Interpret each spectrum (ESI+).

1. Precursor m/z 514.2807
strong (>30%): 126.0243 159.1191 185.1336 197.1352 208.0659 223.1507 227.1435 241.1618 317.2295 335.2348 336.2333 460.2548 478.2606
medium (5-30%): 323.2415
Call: Likely formula C26H43NO7S ([M+H]+, ion C26H44NO7S+). Eluted at 3.4 min.
Fragment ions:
- 159.1191 C9H19S+
- 185.1336 C14H17+
- 197.1352 C12H21S+
- 223.1507 C14H23S+
- 227.1435 C16H19O+
- 241.1618 C14H25OS+
- 317.2295 C21H33S+ (loss of C5H11NO7)
- 335.2348 C24H31O+ (loss of C2H13NO6S)
- 460.2548 C26H38NO4S+ (loss of 3 H2O)
- 478.2606 C26H40NO5S+ (loss of 2 H2O)
Candidates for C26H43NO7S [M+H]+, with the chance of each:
- 7-oxo-taurodeoxycholate, CC(CCC(=O)NCCS(=O)(=O)O)C1CCC2C3C(=O)CC4CC(O)CCC4(C)C3CC(O)C12C, p=54%
- not listed, p=46%

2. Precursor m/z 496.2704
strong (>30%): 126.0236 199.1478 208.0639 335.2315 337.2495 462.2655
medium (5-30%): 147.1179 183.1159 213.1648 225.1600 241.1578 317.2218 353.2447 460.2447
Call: The ion is C26H42NO6S+. Likely class: Steroids and steroid derivatives. Eluted at 3.3 min.
Fragment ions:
- 147.1179 C11H15+
- 183.1159 C14H15+
- 199.1478 C15H19+
- 208.0639 C7H14NO4S+
- 213.1648 C16H21+
- 241.1578 C17H21O+

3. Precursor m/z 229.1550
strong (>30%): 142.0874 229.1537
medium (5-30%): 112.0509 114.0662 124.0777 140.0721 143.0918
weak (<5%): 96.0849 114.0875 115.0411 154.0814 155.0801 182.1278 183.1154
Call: Tentatively Tmap, CC(C(=O)N1CCCC1C(=O)[O-])[N+](C)(C)C (C11H21N2O3, [M]+). This scan alone may not settle the call. Eluted at 0.4 min.
Fragment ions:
- 142.0874 C7H12NO2+ (loss of C4H9NO)
- 229.1537 C11H21N2O3+ (precursor)
Candidates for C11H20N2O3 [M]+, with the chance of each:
- Tmap, CC(C(=O)N1CCCC1C(=O)[O-])[N+](C)(C)C, p=62%
- not listed, p=38%

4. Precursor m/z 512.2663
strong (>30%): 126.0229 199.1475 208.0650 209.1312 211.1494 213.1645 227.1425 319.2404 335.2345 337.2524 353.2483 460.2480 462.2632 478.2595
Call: Likely formula C26H41NO7S ([M+H]+, ion C26H42NO7S+). Likely class: Steroids and steroid derivatives. This scan alone may not settle the call. Eluted at 3.8 min.
Fragment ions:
- 126.0229 C2H8NO3S+
- 199.1475 C15H19+
- 208.0650 C7H14NO4S+
- 209.1312 C16H17+
- 211.1494 C16H19+
- 213.1645 C16H21+
- 227.1425 C16H19O+
- 319.2404 C24H31+ (loss of C2H11NO7S)
- 335.2345 C24H31O+ (loss of C2H11NO6S)
- 337.2524 C24H33O+ (loss of C2H9NO6S)
- 460.2480 C23H40O7S+•
Candidates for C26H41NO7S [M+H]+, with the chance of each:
- CC(CCC(=O)NCCS(=O)(=O)O)C1CCC2C3C(=O)CC4CC(O)CCC4(C)C3CC(=O)C12C (in silico), p=10%
- not listed, p=90%

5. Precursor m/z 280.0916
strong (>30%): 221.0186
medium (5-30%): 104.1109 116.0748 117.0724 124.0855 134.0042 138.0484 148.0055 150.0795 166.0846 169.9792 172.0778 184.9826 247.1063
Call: Tentatively Glycero-3-phosphocholine, C[N+](C)(C)CCOP(=O)([O-])OCC(O)CO (C8H20NO6P, [M+Na]+). Likely class: Glycerophospholipids. Eluted at 0.3 min.
Fragment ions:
- 221.0186 C5H11NaO6P+ (loss of C3H9N)
Candidates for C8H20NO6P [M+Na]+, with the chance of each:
- Glycero-3-phosphocholine, C[N+](C)(C)CCOP(=O)([O-])OCC(O)CO, p=58%
- beta-glycerylphosphocholine, C[N+](C)(C)CCOP(=O)([O-])OC(CO)CO, p=14%
- not listed, p=28%

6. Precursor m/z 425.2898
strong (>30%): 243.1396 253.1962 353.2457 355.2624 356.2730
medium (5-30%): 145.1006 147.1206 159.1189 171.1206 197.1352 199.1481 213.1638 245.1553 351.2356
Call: The ion is C24H41O6+. May be an in-source fragment. Eluted at 4.4 min.

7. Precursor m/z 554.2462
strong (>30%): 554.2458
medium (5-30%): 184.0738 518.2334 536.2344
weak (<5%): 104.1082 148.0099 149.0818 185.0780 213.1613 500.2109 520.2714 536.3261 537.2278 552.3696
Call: Mass differences fit H2O to 536.2344. Fragments with one fitting formula: 104.1082 C5H14NO+. Possible markers: 104.1082 (choline). No formula scored well. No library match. Eluted at 4.3 min.

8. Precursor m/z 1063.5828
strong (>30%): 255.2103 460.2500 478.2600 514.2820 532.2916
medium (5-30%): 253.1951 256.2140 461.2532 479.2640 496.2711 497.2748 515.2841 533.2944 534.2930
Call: The ion is C52H91N2O16S2+. Likely class: Steroids and steroid derivatives. Eluted at 3.9 min.
Fragment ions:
- 253.1951 C19H25+
- 255.2103 C19H27+

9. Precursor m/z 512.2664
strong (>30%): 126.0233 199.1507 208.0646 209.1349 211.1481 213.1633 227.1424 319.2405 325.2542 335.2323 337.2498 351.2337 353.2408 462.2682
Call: The ion is C26H42NO7S+. Likely class: Steroids and steroid derivatives. Eluted at 3.4 min.
Fragment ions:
- 199.1507 C12H23S+
- 208.0646 C7H14NO4S+
- 209.1349 C13H21S+
- 211.1481 C16H19+
- 213.1633 C16H21+
- 227.1424 C16H19O+
- 319.2405 C24H31+ (loss of C2H11NO7S)

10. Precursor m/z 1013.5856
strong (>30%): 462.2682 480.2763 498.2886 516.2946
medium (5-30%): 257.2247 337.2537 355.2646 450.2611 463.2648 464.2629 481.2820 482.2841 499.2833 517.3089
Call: Tentative composition C52H89N2O13S2+. Another ion of the same compound would help confirm this. Eluted at 4.4 min.
Fragment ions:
- 257.2247 C19H29+

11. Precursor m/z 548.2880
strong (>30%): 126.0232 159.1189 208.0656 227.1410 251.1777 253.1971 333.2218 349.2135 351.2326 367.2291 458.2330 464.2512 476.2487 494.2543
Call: Tentative composition C26H46NO9S+. Likely class: Steroids and steroid derivatives. Eluted at 3.2 min.
Fragment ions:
- 126.0232 C2H8NO3S+
- 251.1777 C19H23+
- 333.2218 C24H29O+
- 349.2135 C24H29O2+ (loss of C2H17NO7S)
- 476.2487 C26H38NO5S+ (loss of H8O4)

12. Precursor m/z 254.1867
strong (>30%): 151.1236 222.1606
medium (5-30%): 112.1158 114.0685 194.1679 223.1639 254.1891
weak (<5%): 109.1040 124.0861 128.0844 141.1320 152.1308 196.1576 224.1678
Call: Likely formula C13H23N3O2 ([M+H]+, ion C13H24N3O2+). Eluted at 4.1 min.
Fragment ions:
- 124.0861 C6H10N3+ (loss of C7H14O2)
- 151.1236 C9H15N2+ (loss of C4H9NO2)
- 222.1606 C12H20N3O+ (loss of CH4O)
- 254.1891 C13H24N3O2+ (precursor)

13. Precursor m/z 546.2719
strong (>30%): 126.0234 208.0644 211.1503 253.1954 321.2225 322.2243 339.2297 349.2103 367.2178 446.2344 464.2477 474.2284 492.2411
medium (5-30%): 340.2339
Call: Tentative composition C26H44NO9S+. Likely class: Steroids and steroid derivatives. Eluted at 3.0 min.
Fragment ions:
- 208.0644 C7H14NO4S+
- 211.1503 C13H23S+
- 253.1954 C19H25+
- 339.2297 C23H31O2+
- 340.2339 C15H34NO7+
- 446.2344 C25H36NO4S+ (loss of CH8O5)
- 464.2477 C25H38NO5S+ (loss of CH6O4)
- 492.2411 C26H38NO6S+ (loss of 3 H2O)

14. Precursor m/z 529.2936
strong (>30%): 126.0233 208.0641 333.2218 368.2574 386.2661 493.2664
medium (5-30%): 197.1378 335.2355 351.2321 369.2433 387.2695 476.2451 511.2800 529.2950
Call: Tentative composition C26H45N2O7S+. Likely class: Steroids and steroid derivatives. Eluted at 3.0 min.
Fragment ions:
- 208.0641 C7H14NO4S+
- 368.2574 C24H34NO2+ (loss of C2H11NO5S)
- 476.2451 C26H38NO5S+ (loss of 2 H2O + NH3)
- 511.2800 C26H43N2O6S+ (loss of H2O)
- 529.2950 C26H45N2O7S+ (precursor)

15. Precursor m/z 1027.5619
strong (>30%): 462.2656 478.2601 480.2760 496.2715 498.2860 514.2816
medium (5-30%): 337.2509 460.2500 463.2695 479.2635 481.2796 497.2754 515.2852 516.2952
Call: Tentative composition C52H87N2O14S2+. This scan alone may not settle the call. Eluted at 3.9 min.

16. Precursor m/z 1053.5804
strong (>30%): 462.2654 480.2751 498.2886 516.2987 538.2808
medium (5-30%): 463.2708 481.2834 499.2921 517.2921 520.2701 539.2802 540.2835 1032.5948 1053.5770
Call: The ion is C52H90N2NaO14S2+. Eluted at 4.3 min.
Candidates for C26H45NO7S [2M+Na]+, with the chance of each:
- Taurocholic acid, CC(CCC(=O)NCCS(=O)(=O)O)C1CCC2C3C(O)CC4CC(O)CCC4(C)C3CC(O)C12C, p=30%
- taurohyocholic acid, CC(CCC(=O)NCCS(=O)(=O)O)C1CCC2C3C(O)C(O)C4CC(O)CCC4(C)C3CCC12C, p=5%
- not listed, p=65%

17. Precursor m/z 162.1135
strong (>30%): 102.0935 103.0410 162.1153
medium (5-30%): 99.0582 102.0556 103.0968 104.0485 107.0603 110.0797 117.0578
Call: Tentative composition C7H16NO3+. This scan alone may not settle the call. Some main peaks are unassigned, so the spectrum may be mixed. Eluted at 0.3 min.

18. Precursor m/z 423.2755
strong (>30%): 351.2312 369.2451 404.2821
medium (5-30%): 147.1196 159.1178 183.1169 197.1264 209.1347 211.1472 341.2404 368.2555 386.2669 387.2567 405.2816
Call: Tentative composition C24H39O6+. Eluted at 3.6 min.

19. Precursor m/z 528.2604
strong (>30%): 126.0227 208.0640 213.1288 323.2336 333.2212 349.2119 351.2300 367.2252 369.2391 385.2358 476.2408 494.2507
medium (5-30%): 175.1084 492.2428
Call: Tentative composition C26H42NO8S+. Likely class: Steroids and steroid derivatives. Eluted at 3.2 min.
Fragment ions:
- 208.0640 C7H14NO4S+
- 213.1288 C15H17O+
- 333.2212 C24H29O+ (loss of C2H13NO7S)
- 351.2300 C24H31O2+ (loss of C2H11NO6S)
- 367.2252 C24H31O3+ (loss of C2H11NO5S)
- 385.2358 C24H33O4+ (loss of C2H9NO4S)
- 476.2408 C23H40O8S+•
- 492.2428 C26H38NO6S+ (loss of 2 H2O)

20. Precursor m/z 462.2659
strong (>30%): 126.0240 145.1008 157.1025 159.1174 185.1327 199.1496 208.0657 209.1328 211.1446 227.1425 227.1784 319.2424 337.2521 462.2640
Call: Tentative composition C26H40NO4S+. Eluted at 3.7 min.
Fragment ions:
- 145.1008 C11H13+
- 157.1025 C12H13+
- 159.1174 C12H15+
- 185.1327 C14H17+
- 199.1496 C15H19+
- 209.1328 C16H17+
- 227.1425 C16H19O+
- 227.1784 C17H23+
- 319.2424 C24H31+ (loss of C2H9NO4S)
- 337.2521 C24H33O+ (loss of C2H7NO3S)
- 462.2640 C26H40NO4S+ (precursor)

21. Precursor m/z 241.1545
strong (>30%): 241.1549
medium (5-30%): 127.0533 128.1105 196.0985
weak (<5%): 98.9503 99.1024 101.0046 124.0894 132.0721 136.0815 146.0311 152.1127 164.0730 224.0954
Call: The ion is C12H21N2O3+. This scan alone may not settle the call. Eluted at 0.4 min.

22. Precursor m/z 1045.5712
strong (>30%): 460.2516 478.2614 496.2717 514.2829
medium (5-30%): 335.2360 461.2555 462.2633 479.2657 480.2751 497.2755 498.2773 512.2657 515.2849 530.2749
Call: Tentative composition C52H89N2O15S2+. Another ion of the same compound would help confirm this. Eluted at 3.9 min.
Fragment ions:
- 462.2633 C29H36NO4+

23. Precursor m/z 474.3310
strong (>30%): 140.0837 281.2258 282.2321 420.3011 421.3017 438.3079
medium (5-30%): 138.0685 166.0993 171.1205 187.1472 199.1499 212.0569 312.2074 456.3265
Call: Tentative composition C27H44N3O4+. Eluted at 4.4 min.
Fragment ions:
- 138.0685 C8H10O2+•
- 166.0993 C10H14O2+•
- 187.1472 C14H19+
- 212.0569 C12H8N2O2+•
- 281.2258 C21H29+ (loss of C6H15N3O4)
- 312.2074 C19H26N3O+ (loss of C8H18O3)
- 420.3011 C27H38N3O+ (loss of 3 H2O)

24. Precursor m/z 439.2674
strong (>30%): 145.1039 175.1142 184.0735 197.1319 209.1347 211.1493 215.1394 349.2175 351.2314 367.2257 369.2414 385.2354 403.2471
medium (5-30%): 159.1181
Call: Mass differences fit 2 H2O to 403.2471, 3 H2O to 385.2354. Fragments with one fitting formula: 159.1181 C12H15+. No formula scored well. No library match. Eluted at 3.4 min.

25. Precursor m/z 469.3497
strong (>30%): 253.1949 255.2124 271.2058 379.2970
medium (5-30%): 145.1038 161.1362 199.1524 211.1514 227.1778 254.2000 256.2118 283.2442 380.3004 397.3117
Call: Tentative composition C27H49O6+. Another ion of the same compound would help confirm this. Eluted at 4.3 min.
Fragment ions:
- 227.1778 C17H23+
- 253.1949 C19H25+
- 255.2124 C19H27+
- 379.2970 C27H39O+ (loss of H10O5)
- 397.3117 C27H41O2+ (loss of H8O4)

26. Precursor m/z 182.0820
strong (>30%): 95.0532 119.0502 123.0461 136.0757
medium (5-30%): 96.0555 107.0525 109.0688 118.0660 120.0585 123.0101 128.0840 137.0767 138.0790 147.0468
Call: Tentative composition C9H12NO3+. This scan alone may not settle the call. Eluted at 0.4 min.

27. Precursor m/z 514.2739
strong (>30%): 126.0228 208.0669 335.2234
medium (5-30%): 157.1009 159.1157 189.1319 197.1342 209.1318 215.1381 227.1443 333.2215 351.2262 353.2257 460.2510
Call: Fragments with one fitting formula: 157.1009 C12H13+. No formula scored well. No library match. Eluted at 3.1 min.

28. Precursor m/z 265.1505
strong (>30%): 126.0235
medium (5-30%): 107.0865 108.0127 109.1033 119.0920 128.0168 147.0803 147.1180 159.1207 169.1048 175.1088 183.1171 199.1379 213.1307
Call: No formula scored well. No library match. Eluted at 3.0 min.

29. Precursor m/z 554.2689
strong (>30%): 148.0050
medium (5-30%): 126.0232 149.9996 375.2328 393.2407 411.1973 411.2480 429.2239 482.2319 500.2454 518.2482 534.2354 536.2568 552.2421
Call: Mass differences fit H2O to 536.2568, 2 H2O to 518.2482. No formula scored well. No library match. Eluted at 3.3 min.

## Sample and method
Source given for the study: animalia
Instrument: maXis
Preparation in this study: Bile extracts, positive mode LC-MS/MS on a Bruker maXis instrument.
Material: bile
Method: positive mode LC-MS/MS, maXis
Study: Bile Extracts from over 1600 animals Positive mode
Tags: Bile Acids, Animals, Bile Salts
